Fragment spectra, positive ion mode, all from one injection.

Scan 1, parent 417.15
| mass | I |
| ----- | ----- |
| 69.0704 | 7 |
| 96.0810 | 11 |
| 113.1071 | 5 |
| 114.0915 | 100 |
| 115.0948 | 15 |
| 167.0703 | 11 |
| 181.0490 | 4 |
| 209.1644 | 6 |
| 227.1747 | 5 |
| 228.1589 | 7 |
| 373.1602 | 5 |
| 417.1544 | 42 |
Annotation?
Low-mass fragments fit 114.0915 C6H12NO+, 96.0810 C6H10N+, 69.0704 C5H9+. No confident formula. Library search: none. RT = 159 s

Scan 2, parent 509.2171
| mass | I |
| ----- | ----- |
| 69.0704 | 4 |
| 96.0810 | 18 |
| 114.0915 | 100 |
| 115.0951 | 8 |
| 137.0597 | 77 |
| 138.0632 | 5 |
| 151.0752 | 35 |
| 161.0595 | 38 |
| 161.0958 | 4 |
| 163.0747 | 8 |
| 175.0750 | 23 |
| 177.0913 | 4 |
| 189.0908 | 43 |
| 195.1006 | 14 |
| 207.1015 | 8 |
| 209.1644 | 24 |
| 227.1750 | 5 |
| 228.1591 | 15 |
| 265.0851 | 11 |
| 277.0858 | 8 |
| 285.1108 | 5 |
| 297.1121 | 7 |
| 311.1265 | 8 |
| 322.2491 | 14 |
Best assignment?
Low-mass fragments fit 114.0915 C6H12NO+, 96.0810 C6H10N+. No confident formula. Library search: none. RT = 159 s

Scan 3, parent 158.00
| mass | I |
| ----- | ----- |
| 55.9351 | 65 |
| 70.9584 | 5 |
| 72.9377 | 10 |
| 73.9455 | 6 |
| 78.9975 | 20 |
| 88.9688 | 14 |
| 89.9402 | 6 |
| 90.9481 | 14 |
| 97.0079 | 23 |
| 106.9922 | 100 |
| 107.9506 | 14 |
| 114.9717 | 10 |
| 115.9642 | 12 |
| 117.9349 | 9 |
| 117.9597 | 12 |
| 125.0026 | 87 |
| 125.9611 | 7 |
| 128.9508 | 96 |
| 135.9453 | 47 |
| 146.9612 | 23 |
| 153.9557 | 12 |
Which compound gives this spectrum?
Reads as inorganic or metal-containing ion. Estimated probability 0.80. RT = 160 s

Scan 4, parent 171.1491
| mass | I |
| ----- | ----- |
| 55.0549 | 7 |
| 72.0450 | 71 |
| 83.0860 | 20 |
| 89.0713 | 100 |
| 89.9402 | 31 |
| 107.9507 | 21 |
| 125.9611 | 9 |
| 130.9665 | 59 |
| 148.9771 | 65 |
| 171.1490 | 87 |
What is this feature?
Low-mass fragments fit 89.0713 C3H9N2O+, 83.0860 C6H11+, 72.0450 C3H6NO+. No confident formula. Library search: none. RT = 160 s

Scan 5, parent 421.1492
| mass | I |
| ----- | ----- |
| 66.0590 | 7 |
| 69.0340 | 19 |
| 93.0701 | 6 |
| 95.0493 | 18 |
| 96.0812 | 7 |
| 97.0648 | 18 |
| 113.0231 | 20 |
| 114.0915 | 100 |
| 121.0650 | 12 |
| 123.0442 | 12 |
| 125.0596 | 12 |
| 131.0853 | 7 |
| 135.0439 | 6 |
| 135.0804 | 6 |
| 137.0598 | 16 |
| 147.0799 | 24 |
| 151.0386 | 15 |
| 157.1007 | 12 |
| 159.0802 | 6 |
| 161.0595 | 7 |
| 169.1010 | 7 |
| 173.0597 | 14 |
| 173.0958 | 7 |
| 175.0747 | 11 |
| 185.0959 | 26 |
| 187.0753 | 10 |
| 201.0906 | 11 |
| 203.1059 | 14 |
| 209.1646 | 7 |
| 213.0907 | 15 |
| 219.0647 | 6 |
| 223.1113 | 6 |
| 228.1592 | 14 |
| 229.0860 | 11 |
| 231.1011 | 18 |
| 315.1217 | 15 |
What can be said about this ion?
Low-mass fragments fit 169.1010 C13H13+, 135.0804 C9H11O+, 131.0853 C10H11+, 125.0596 C7H9O2+, 123.0442 C7H7O2+, 121.0650 C8H9O+, 114.0915 C6H12NO+, 113.0231 C5H5O3+, 97.0648 C6H9O+, 96.0812 C6H10N+, 95.0493 C6H7O+, 93.0701 C7H9+, 69.0340 C4H5O+. No confident formula. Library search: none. RT = 160 s

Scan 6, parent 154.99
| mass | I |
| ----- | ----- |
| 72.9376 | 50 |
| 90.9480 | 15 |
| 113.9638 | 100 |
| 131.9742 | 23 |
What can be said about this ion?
Reads as inorganic or metal-containing ion. Estimated probability 0.80. RT = 160 s

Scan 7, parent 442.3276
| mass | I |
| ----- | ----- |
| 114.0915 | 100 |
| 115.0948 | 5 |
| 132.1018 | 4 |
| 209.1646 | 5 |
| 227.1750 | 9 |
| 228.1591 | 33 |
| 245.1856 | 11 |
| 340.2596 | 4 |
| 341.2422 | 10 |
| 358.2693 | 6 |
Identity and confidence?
Low-mass fragments fit 114.0915 C6H12NO+. No confident formula. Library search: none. RT = 161 s

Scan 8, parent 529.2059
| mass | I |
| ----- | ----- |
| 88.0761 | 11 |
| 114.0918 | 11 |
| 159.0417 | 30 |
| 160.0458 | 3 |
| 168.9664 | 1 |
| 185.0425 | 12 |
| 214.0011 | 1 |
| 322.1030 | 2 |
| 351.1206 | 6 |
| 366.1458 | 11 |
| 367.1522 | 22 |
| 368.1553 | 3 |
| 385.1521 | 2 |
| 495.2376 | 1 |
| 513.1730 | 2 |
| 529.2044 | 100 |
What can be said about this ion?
Low-mass fragments fit 114.0918 C6H12NO+, 88.0761 C4H10NO+. No confident formula. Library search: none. RT = 161 s

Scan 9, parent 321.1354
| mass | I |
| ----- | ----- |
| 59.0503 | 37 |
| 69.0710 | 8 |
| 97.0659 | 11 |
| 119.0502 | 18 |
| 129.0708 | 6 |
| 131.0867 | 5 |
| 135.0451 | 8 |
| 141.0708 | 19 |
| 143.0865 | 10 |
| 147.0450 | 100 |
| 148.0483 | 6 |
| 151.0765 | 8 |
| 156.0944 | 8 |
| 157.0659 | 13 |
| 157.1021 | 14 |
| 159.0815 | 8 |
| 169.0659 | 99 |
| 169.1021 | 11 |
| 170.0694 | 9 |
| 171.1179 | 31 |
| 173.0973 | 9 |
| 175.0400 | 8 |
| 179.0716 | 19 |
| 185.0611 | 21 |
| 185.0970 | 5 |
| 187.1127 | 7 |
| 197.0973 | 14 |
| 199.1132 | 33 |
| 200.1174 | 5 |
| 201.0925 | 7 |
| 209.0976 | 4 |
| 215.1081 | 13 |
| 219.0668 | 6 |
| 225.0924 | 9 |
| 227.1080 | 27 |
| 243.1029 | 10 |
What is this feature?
Likely calcium adduct ion: CaC14H26O4Na+. Estimated probability 0.53. RT = 162 s

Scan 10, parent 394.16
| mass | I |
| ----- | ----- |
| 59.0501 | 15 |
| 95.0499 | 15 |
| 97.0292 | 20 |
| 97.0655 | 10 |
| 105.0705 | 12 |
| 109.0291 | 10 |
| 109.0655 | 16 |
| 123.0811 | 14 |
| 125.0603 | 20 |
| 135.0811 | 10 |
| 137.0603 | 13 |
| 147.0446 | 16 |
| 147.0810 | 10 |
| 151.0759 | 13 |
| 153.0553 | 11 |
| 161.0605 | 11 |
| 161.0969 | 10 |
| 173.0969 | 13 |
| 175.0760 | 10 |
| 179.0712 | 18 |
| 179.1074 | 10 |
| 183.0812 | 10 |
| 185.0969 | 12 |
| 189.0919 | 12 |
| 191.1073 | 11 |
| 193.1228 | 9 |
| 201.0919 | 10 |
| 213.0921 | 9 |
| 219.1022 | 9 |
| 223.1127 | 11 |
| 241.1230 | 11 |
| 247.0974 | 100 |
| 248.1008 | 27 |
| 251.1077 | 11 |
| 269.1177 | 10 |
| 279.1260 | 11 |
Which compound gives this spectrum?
Low-mass fragments fit 153.0553 C8H9O3+, 151.0759 C9H11O2+, 137.0603 C8H9O2+, 135.0811 C9H11O+, 125.0603 C7H9O2+, 123.0811 C8H11O+, 105.0705 C8H9+. No confident formula. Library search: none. RT = 163 s

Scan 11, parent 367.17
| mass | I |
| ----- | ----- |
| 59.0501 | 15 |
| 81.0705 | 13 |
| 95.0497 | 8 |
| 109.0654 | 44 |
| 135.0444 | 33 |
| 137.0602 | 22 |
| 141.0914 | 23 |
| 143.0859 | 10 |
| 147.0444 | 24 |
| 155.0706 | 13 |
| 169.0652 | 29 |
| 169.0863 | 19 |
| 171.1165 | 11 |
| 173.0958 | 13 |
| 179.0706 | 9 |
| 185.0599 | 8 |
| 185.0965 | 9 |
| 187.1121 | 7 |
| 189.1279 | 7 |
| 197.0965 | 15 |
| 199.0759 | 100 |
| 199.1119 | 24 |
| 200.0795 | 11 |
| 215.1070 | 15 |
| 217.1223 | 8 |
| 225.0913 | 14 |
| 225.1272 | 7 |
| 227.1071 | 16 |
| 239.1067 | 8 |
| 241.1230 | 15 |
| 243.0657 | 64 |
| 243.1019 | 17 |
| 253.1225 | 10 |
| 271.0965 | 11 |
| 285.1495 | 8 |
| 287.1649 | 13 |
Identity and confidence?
Low-mass fragments fit 169.0863 C9H13O3+, 155.0706 C8H11O3+, 143.0859 C11H11+, 141.0914 C8H13O2+, 137.0602 C8H9O2+, 109.0654 C7H9O+, 95.0497 C6H7O+, 81.0705 C6H9+. No confident formula. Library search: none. RT = 163 s

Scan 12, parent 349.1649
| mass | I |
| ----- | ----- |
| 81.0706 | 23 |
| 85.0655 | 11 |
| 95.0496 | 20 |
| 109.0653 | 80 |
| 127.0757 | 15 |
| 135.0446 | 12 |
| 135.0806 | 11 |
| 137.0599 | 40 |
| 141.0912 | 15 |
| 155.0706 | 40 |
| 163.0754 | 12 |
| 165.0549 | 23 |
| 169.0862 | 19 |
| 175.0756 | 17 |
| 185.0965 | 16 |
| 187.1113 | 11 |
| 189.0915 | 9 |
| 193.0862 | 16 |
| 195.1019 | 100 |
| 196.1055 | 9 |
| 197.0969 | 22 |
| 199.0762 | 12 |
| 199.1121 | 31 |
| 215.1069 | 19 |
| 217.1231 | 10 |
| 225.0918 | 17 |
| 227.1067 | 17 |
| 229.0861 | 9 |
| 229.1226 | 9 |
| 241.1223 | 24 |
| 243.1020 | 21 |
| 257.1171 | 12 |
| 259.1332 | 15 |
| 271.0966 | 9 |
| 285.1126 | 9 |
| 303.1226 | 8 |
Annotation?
Low-mass fragments fit 169.0862 C9H13O3+, 155.0706 C8H11O3+, 141.0912 C8H13O2+, 137.0599 C8H9O2+, 135.0806 C9H11O+, 127.0757 C7H11O2+, 109.0653 C7H9O+, 95.0496 C6H7O+. No confident formula. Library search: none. RT = 164 s

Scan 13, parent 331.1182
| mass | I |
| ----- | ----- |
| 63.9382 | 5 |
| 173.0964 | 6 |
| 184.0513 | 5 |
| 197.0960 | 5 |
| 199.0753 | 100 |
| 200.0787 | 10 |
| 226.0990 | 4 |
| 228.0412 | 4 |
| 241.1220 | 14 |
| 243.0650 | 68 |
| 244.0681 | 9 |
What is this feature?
No confident formula. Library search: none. RT = 164 s

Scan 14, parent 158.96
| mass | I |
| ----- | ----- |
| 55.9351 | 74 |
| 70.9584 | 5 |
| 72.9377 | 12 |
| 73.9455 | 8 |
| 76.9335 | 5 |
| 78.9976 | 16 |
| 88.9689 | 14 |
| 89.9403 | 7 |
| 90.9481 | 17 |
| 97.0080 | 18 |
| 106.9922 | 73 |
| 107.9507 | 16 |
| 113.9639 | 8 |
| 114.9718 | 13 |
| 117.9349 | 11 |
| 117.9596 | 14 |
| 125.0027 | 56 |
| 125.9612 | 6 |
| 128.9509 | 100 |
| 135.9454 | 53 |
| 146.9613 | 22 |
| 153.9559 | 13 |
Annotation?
Reads as inorganic or metal-containing ion. Estimated probability 0.80. RT = 165 s

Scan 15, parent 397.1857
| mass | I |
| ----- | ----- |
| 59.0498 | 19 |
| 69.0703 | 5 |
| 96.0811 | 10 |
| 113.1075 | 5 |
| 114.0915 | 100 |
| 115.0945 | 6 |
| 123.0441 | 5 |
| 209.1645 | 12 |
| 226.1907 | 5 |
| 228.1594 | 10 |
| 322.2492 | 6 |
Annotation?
Low-mass fragments fit 114.0915 C6H12NO+, 96.0811 C6H10N+, 69.0703 C5H9+. No confident formula. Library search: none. RT = 166 s

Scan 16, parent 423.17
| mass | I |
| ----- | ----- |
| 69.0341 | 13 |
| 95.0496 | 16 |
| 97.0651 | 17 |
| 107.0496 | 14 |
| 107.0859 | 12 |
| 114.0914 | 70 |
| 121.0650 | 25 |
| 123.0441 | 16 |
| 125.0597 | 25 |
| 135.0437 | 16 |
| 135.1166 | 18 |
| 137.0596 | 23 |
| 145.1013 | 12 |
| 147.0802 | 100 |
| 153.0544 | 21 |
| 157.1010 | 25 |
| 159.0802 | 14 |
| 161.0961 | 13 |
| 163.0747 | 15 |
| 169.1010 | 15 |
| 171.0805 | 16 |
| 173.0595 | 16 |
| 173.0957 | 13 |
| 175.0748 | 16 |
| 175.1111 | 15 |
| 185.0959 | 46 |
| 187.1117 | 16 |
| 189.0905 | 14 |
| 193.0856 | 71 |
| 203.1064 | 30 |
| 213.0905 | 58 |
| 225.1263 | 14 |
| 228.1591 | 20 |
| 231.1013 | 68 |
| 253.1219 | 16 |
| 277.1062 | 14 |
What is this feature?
Low-mass fragments fit 169.1010 C13H13+, 157.1010 C12H13+, 153.0544 C8H9O3+, 147.0802 C10H11O+, 145.1013 C11H13+, 135.1166 C10H15+, 125.0597 C7H9O2+, 123.0441 C7H7O2+, 121.0650 C8H9O+, 114.0914 C6H12NO+, 107.0859 C8H11+, 107.0496 C7H7O+, 97.0651 C6H9O+, 95.0496 C6H7O+, 69.0341 C4H5O+. No confident formula. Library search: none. RT = 166 s

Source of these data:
Source: Euphorbiaceae
Acquired on: Q-Exactive Plus
Preparation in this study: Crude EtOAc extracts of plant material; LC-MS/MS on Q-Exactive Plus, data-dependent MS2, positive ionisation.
Method: Q-Exactive Plus, ddMS2, positive mode
Setting: New Caledonia
Material: plant crude extract
Extract: ethyl acetate
Title: New Caledonian Euphorbiaceae part2
